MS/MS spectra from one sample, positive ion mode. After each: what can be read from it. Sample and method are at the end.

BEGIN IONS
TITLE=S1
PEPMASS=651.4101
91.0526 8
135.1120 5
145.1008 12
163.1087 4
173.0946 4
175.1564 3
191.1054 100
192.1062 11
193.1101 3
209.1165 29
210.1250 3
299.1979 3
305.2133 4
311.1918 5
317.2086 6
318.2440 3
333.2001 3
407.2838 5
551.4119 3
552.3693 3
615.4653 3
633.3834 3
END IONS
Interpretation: Best ion formula, uncertain: C36H59O10+. Confidence 0.61. RT 919 s.
Fragment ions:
91.0526: C7H7+
145.1008: C11H13+
173.0946: C12H13O+
191.1054: C12H15O2+
209.1165: C12H17O3+
305.2133: C19H29O3+
317.2086: C20H29O3+
Structure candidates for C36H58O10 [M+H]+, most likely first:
Faeriefungin A, CC(C)C1OC(=O)C=CC=CC=CC=CC=CCC(O)C(C)C(O)CC(O)CC(O)CC(O)CC(O)CC(O)CC(O)C=CC1C 30%
Reedsmycin D, CCC(C)C1OC(=O)C=CC=CC=CC=CC=CCC(O)CC(O)CC(O)CC(O)CC(O)CC(O)CC(O)CC(O)C=CC1C 20%
something else 50%

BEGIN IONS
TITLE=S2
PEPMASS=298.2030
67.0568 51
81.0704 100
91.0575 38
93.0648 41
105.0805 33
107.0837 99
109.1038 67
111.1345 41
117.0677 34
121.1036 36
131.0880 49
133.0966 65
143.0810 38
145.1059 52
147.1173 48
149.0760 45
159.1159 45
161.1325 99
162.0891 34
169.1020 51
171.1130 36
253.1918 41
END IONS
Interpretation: Best ion formula, uncertain: C16H28NO4+. RT 952 s.

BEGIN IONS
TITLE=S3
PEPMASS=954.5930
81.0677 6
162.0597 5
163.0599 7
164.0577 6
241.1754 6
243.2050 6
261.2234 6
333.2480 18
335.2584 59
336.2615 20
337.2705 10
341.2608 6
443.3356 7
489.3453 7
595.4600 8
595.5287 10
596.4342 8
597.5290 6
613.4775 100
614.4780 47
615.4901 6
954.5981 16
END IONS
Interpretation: Best ion formula, uncertain: C51H89NO13P+. A better scan would help confirm this. Confidence 0.69. RT 1406 s.
Fragment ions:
163.0599: C6H11O5+
261.2234: C18H29O+
335.2584: C21H35O3+
337.2705: C21H37O3+
595.5287: C37H71O5+
597.5290: C40H69O3+
615.4901: C39H68O3P+
954.5981: precursor

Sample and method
Organism or sample type: Eremophila aureivisca
Mass spectrometer: micrOTOF-Q II
Preparation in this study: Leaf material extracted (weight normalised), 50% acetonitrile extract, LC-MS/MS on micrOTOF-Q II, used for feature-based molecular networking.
Phylogenetic clade: h
Material: leaf extract
Setting: eremean
Data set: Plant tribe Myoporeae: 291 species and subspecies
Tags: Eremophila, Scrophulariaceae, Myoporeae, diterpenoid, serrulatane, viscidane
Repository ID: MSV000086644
